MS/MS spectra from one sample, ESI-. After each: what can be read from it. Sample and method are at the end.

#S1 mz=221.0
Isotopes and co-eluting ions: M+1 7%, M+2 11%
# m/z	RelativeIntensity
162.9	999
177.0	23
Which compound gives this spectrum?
Ion formula probably C8H5Cl2O3-. The selected precursor is its M+2 isotope peak. RT 49.9 min. Energy setting: 35.

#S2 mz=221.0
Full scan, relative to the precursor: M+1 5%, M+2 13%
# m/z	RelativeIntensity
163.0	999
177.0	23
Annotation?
The ion is C8H5Cl2O3-. The selected precursor is its M+2 isotope peak. RT 49.8 min. Energy setting: 35.

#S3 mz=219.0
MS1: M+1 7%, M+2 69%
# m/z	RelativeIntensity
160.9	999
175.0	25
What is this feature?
The ion is C8H5Cl2O3-. This scan alone may not settle the call. RT 49.8 min. Energy setting: 35.

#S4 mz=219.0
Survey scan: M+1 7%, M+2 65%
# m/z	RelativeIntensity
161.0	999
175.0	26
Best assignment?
Ion formula probably C8H5Cl2O3-. RT 50.0 min. Energy setting: 35.

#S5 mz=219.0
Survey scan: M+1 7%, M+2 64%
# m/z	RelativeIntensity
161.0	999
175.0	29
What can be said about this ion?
Ion formula probably C8H5Cl2O3-. RT 49.9 min. Energy setting: 35.

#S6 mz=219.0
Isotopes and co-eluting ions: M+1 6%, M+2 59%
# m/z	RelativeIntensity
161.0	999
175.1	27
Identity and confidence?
Ion formula probably C8H5Cl2O3-. RT 50.0 min. Energy setting: 35.

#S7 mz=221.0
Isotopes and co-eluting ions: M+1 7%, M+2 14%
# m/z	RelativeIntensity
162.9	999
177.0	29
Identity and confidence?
Ion formula probably C8H5Cl2O3-. The selected precursor is its M+2 isotope peak. RT 50.0 min. Energy setting: 35.

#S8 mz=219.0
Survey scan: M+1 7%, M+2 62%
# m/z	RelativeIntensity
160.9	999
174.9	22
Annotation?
The ion is C8H5Cl2O3-. This scan alone may not settle the call. RT 49.8 min. Energy setting: 35.

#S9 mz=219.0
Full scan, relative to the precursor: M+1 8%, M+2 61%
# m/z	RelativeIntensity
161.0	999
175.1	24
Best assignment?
Ion formula probably C8H5Cl2O3-. RT 49.9 min. Energy setting: 35.

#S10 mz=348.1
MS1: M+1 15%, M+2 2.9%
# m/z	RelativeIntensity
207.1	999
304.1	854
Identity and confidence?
Ion formula probably C16H18N3O4S-. This scan alone may not settle the call. RT 50.0 min. Energy setting: 35.

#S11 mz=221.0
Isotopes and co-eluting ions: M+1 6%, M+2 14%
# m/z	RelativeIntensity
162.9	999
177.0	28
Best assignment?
Ion formula probably C8H5Cl2O3-. The selected precursor is its M+2 isotope peak. RT 49.8 min. Energy setting: 35.

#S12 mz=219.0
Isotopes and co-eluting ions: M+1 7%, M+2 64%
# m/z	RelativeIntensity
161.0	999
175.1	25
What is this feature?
The ion is C8H5Cl2O3-. This scan alone may not settle the call. RT 50.0 min. Energy setting: 35.

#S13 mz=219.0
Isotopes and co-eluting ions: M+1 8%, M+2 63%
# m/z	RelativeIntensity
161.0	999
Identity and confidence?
[M-H]- of C8H6Cl2O3; a weak lead is 2,4-Dichlorophenoxyacetic acid, O=C(O)COc1ccc(Cl)cc1Cl or something close to it. RT 49.9 min. Energy setting: 35.
Chance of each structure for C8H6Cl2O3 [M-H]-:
  2,4-Dichlorophenoxyacetic acid, O=C(O)COc1ccc(Cl)cc1Cl (0.33)
  none of these (0.67)

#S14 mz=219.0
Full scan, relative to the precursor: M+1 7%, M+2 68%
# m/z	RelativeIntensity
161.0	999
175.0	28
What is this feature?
Tentatively 2,4-Dichlorophenoxyacetic acid, O=C(O)COc1ccc(Cl)cc1Cl (C8H6Cl2O3, [M-H]-). RT 49.8 min. Energy setting: 35.

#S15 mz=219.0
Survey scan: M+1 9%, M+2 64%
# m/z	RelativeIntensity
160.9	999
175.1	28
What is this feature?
The ion is C8H5Cl2O3-. This scan alone may not settle the call. RT 50.1 min. Energy setting: 35.

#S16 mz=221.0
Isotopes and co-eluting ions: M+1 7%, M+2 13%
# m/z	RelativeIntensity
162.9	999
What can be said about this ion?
The ion is C8H5Cl2O3-. The selected precursor is its M+2 isotope peak. RT 49.9 min. Energy setting: 35.

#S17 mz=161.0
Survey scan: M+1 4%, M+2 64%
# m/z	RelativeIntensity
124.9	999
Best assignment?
The ion is C6H3Cl2O-. Possibly formed in the source. RT 49.8 min. Energy setting: 35.

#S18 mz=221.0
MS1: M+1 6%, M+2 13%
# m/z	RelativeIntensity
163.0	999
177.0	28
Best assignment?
The ion is C8H5Cl2O3-. The selected precursor is its M+2 isotope peak. RT 50.1 min. Energy setting: 35.

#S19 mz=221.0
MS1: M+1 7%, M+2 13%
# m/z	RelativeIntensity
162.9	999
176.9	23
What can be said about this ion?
Tentatively 2,4-Dichlorophenoxyacetic acid, O=C(O)COc1ccc(Cl)cc1Cl (C8H6Cl2O3, [M-H]-). The selected precursor is its M+2 isotope peak. RT 49.8 min. Energy setting: 35.

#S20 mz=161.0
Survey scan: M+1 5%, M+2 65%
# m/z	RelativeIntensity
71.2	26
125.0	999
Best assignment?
Ion formula probably C6H3Cl2O-. Possibly formed in the source. RT 50.0 min. Energy setting: 35.

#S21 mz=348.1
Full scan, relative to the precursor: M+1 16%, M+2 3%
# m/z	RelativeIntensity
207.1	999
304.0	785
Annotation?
[M-H]- of C16H19N3O4S; a weak lead is Ampicillin, CC1(C)SC2C(NC(=O)C(N)c3ccccc3)C(=O)N2C1C(=O)O or something close to it. This scan alone may not settle the call. RT 50.0 min. Energy setting: 35.
Chance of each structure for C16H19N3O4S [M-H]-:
  Ampicillin, CC1(C)SC2C(NC(=O)C(N)c3ccccc3)C(=O)N2C1C(=O)O (0.56)
  CC1(C)SC2CN(NC(=O)Cc3ccccc3)C(=O)N2C1C(=O)O (0.06)
  Penicillin T, CC1(C)SC2C(NC(=O)Cc3ccc(N)cc3)C(=O)N2C1C(=O)O (0.06)
  cephradine, CC1=C(C(=O)O)N2C(=O)C(NC(=O)C(N)C3=CCC=CC3)C2SC1 (0.04)
  none of these (0.28)

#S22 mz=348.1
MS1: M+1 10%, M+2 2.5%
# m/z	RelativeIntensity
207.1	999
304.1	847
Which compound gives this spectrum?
Ion formula probably C16H18N3O4S-. This scan alone may not settle the call. RT 50.0 min. Energy setting: 35.

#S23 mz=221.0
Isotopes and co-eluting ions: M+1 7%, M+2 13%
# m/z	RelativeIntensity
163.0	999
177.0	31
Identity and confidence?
The ion is C8H5Cl2O3-. The selected precursor is its M+2 isotope peak. RT 49.9 min. Energy setting: 35.

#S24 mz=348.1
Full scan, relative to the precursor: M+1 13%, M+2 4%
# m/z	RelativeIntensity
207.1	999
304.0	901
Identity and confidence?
[M-H]- of C16H19N3O4S; a weak lead is Ampicillin, CC1(C)SC2C(NC(=O)C(N)c3ccccc3)C(=O)N2C1C(=O)O or something close to it. This scan alone may not settle the call. RT 50.0 min. Energy setting: 35.
Chance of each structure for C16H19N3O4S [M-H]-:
  Ampicillin, CC1(C)SC2C(NC(=O)C(N)c3ccccc3)C(=O)N2C1C(=O)O (0.56)
  CC1(C)SC2CN(NC(=O)Cc3ccccc3)C(=O)N2C1C(=O)O (0.06)
  Penicillin T, CC1(C)SC2C(NC(=O)Cc3ccc(N)cc3)C(=O)N2C1C(=O)O (0.06)
  cephradine, CC1=C(C(=O)O)N2C(=O)C(NC(=O)C(N)C3=CCC=CC3)C2SC1 (0.04)
  none of these (0.28)

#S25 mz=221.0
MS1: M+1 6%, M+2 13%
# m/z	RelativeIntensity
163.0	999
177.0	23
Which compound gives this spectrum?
The ion is C8H5Cl2O3-. The selected precursor is its M+2 isotope peak. RT 50.0 min. Energy setting: 35.

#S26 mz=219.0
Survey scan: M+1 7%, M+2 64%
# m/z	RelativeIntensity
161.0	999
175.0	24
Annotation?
The ion is C8H5Cl2O3-. This scan alone may not settle the call. RT 49.9 min. Energy setting: 35.

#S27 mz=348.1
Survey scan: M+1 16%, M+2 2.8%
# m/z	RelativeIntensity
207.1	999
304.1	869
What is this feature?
Ion formula probably C16H18N3O4S-. This scan alone may not settle the call. RT 50.1 min. Energy setting: 35.

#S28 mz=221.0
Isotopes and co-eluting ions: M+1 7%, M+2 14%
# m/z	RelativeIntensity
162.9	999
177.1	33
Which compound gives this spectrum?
Ion formula probably C8H5Cl2O3-. The selected precursor is its M+2 isotope peak. RT 50.0 min. Energy setting: 35.

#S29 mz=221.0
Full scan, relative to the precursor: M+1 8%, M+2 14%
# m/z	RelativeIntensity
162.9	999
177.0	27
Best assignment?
Likely inorganic or metal-containing ion. This scan alone may not settle the call. RT 49.7 min. Energy setting: 35.

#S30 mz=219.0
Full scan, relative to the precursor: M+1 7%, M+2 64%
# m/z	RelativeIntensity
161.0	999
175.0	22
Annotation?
Ion formula probably C8H5Cl2O3-. RT 50.1 min. Energy setting: 35.

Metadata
Listed for the study as a whole: Jatropha curcas, blank sample
MS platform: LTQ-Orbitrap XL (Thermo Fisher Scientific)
This injection: isolate: KDRI2022_SE15_JC0004; tissue: fruit; organism: Jatropha curcas
Title: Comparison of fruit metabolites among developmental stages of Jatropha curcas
